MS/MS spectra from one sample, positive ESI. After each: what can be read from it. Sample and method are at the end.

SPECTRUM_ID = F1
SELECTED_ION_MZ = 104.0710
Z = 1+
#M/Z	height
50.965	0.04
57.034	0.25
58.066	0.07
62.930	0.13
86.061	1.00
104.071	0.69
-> [M+H]+ of C4H9NO2, probably 3-aminoisobutanoic acid, CC(CN)C(=O)O. RT = 0.9 min CE 35.
Structure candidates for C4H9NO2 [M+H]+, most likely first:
  3-aminoisobutanoic acid, CC(CN)C(=O)O, p=80%
  not listed, p=20%
Fragment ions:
  57.034: C3H5O+ loss of CH5NO
  58.066: C3H8N+ loss of CH2O2
  86.061: C4H8NO+ loss of H2O
  104.071: C4H10NO2+ (precursor)

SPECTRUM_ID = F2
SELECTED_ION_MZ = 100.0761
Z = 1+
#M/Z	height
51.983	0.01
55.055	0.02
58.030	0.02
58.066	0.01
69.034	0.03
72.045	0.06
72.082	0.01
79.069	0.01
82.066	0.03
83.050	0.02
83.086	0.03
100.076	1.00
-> C5H10NO+; most likely C5H9NO as [M+H]+. No structure assigned. RT = 0.9 min CE 35.
Structure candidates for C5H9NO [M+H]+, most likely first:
  Butyl isocyanate, CCCCN=C=O, p=16%
  4-ethylazetidin-2-one, CCC1CC(=O)N1, p=7%
  not listed, p=77%
Fragment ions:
  55.055: C4H7+ loss of CH3NO
  58.030: C2H4NO+ loss of C3H6
  58.066: C3H8N+ loss of C2H2O
  69.034: C4H5O+ loss of CH5N
  72.045: C3H6NO+ loss of C2H4
  72.082: C4H10N+ loss of CO
  82.066: C5H8N+ loss of H2O
  83.050: C5H7O+ loss of NH3
  100.076: C5H10NO+ (precursor)

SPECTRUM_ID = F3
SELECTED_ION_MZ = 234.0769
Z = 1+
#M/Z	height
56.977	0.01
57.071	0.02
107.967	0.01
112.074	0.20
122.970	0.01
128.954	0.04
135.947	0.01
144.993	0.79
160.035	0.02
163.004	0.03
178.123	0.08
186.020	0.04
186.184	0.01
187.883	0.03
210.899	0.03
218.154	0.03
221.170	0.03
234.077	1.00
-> Tentatively C[N+](C)(CCO)CCCS(=O)(=O)[O-] (C7H17NO4S, [M+Na]+). RT = 0.9 min CE 35.
Structure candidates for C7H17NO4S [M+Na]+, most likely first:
  C[N+](C)(CCO)CCCS(=O)(=O)[O-], p=54%
  not listed, p=46%
Fragment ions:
  112.074: C4H11NNaO+
  144.993: C3H6NaO3S+ loss of C4H11NO
  234.077: C7H17NNaO4S+ (precursor)

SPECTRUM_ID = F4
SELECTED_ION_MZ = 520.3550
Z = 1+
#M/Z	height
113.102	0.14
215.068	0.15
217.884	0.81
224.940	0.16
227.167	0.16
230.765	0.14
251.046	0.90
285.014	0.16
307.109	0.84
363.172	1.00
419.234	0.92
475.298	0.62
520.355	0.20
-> Best ion formula, uncertain: C30H51NO4P+. RT = 0.7 min CE 35.

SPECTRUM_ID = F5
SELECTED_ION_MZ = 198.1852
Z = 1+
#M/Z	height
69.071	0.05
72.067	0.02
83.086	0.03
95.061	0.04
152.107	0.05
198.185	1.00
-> Best ion formula, uncertain: C12H24NO+. The spectrum may be mixed. RT = 0.8 min CE 35.

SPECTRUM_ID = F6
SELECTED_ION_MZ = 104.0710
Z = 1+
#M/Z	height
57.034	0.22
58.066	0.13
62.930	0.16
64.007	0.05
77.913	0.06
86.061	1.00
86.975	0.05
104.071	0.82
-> [M+H]+ of C4H9NO2, probably 3-aminoisobutanoic acid, CC(CN)C(=O)O. RT = 0.7 min CE 35.
Structure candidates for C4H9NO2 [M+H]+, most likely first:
  3-aminoisobutanoic acid, CC(CN)C(=O)O, p=79%
  not listed, p=21%
Fragment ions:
  57.034: C3H5O+ loss of CH5NO
  58.066: C3H8N+ loss of CH2O2
  86.061: C4H8NO+ loss of H2O
  104.071: C4H10NO2+ (precursor)

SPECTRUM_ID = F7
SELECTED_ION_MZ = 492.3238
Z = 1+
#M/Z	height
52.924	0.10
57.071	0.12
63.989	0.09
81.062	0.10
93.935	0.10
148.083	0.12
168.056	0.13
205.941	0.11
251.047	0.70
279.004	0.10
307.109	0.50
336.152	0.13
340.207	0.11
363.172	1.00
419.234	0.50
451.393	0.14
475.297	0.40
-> Best ion formula, uncertain: C28H47NO4P+. This scan alone may not settle the call. RT = 0.9 min CE 35.

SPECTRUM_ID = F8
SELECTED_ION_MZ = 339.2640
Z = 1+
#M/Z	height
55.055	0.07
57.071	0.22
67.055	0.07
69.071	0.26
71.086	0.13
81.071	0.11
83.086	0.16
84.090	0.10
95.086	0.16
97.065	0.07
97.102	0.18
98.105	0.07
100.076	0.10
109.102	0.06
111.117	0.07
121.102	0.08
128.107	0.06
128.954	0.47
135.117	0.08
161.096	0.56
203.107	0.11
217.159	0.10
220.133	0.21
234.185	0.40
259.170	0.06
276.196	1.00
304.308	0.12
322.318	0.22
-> Fragments with one fitting formula: 161.096 C11H13O+, 135.117 C10H15+, 128.107 C7H14NO+, 121.102 C9H13+, 111.117 C8H15+, 109.102 C8H13+, 100.076 C5H10NO+, 97.102 C7H13+, 97.065 C6H9O+, 95.086 C7H11+, 83.086 C6H11+, 81.071 C6H9+, 71.086 C5H11+. RT = 0.9 min CE 35.

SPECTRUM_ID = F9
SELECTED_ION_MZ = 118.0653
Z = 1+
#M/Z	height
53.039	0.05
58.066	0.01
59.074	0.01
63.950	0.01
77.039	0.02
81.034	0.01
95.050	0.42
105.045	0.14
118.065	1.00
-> Best ion formula, uncertain: C8H8N+. RT = 1.0 min CE 35.

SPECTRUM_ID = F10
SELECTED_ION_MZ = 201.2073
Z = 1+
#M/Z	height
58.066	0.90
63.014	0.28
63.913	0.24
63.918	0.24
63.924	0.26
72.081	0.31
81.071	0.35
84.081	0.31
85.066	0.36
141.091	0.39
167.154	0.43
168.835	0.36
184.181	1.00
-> C10H25N4+; most likely C10H24N4 as [M+H]+. No structure assigned. RT = 1.0 min CE 35.
Structure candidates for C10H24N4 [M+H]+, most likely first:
  Cyclam, C1CNCCNCCCNCCNC1, p=30%
  3-[4-(3-aminopropyl)piperazin-1-yl]propan-1-amine, NCCCN1CCN(CCCN)CC1, p=14%
  CC(C)CCNC(=N)NCCCCN (in silico), p=3%
  not listed, p=53%
Fragment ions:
  58.066: C3H8N+
  72.081: C4H10N+
  81.071: C6H9+
  84.081: C5H10N+
  184.181: C10H22N3+ loss of NH3

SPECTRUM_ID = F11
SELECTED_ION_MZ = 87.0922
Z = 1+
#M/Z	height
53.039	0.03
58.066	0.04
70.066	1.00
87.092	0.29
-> C4H11N2+; most likely C4H10N2 as [M+H]+. No structure assigned. RT = 0.8 min CE 35.
Fragment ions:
  70.066: C4H8N+ loss of NH3
  87.092: C4H11N2+ (precursor)

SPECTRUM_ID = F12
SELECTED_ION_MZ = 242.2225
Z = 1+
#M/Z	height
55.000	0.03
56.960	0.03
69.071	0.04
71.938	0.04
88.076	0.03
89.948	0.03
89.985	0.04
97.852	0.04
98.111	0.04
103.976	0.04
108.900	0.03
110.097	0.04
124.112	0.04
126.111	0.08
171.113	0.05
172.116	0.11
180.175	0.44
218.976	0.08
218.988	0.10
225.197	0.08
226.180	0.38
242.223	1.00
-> Precursor loses NH3 to 225.197. Fragments with one fitting formula: 110.097 C7H12N+, 88.076 C4H10NO+. RT = 0.9 min CE 35.

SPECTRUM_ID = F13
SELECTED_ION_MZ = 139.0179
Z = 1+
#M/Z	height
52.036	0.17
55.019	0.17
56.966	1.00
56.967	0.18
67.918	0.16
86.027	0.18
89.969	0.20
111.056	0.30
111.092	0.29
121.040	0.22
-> Likely calcium adduct ion: CaC4H7N2O+. This scan alone may not settle the call. RT = 0.7 min CE 35.

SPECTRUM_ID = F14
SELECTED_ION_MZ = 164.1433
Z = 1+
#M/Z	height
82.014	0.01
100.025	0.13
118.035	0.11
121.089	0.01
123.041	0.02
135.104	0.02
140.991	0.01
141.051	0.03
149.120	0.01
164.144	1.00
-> Best ion formula, uncertain: C11H18N+. The spectrum may be mixed. RT = 1.0 min CE 35.

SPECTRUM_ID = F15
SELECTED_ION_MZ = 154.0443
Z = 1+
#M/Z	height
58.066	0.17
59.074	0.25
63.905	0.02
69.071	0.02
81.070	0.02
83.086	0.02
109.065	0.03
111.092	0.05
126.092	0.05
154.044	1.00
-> Fragments with one fitting formula: 109.065 C7H9O+, 81.070 C6H9+. RT = 1.0 min CE 35.

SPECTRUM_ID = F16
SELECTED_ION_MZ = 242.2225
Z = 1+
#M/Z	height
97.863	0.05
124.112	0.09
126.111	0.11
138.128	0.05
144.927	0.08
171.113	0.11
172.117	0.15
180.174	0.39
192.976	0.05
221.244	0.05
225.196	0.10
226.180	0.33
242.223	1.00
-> Precursor loses NH3 to 225.196. Fragments with one fitting formula: 138.128 C9H16N+, 124.112 C8H14N+. RT = 0.7 min CE 35.

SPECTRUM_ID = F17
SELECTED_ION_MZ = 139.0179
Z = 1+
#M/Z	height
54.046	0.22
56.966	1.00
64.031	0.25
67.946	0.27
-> Reads as inorganic or metal-containing ion. RT = 0.9 min CE 35.

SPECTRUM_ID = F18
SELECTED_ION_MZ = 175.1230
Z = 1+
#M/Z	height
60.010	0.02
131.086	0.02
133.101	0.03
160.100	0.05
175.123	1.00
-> C11H15N2+; most likely C11H14N2 as [M+H]+. No structure assigned. RT = 0.8 min CE 35.
Fragment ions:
  131.086: C10H11+ loss of CH4N2
  133.101: C10H13+ loss of CH2N2
  160.100: C10H12N2+•
  175.123: C11H15N2+ (precursor)

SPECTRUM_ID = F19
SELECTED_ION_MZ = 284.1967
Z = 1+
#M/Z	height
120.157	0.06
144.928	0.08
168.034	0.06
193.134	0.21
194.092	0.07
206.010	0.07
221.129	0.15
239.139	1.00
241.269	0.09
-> Best ion formula, uncertain: C14H26N3O3+. RT = 0.9 min CE 35.
Fragment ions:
  193.134: C11H17N2O+ loss of C3H9NO2
  221.129: C12H17N2O2+ loss of C2H9NO
  239.139: C12H19N2O3+ loss of C2H7N

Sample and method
Instrument: Q Exactive
Preparation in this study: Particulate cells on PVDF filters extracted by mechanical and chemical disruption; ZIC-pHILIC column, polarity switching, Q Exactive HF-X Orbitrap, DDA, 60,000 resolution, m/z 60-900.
Sample: run type: standard; method: HILIC positive mode DDA; material: standard mix of compounds in water; chromatography: HILIC; SeQuant ZIC- pHILIC (150 x 2.1mm,5um); sample source: Standards
Title: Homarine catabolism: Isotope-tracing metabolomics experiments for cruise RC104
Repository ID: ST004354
